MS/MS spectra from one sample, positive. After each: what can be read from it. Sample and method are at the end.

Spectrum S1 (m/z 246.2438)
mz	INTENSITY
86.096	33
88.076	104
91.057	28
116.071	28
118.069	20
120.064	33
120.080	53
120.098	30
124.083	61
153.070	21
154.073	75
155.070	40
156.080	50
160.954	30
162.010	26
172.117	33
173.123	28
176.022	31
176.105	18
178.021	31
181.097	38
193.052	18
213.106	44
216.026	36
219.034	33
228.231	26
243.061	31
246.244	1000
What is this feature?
Ion formula probably C14H32NO2+. RT = 3.1 min

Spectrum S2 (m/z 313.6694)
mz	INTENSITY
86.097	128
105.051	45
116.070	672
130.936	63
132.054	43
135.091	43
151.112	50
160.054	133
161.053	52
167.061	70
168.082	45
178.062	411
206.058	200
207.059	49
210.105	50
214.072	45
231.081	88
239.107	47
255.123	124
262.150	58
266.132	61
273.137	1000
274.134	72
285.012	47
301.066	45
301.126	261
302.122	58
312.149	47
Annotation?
By mass alone: 86.097 C5H12N+. RT = 3.1 min

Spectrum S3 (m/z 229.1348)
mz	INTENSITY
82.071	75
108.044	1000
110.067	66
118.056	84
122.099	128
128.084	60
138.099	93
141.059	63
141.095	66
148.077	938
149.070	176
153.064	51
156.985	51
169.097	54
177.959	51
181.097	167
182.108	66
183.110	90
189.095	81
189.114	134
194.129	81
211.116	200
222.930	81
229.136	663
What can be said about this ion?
Ion formula probably C14H17N2O+. RT = 3.1 min.
Peak assignments: 229.136 C14H17N2O+ precursor; 148.077 C9H10NO+; 108.044 C6H6NO+

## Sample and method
Acquired on: maXis 4G
This injection: method: direct injection, maXis 4G; run type: blank
Data set: AMG Bloom Attack untreated supernatant
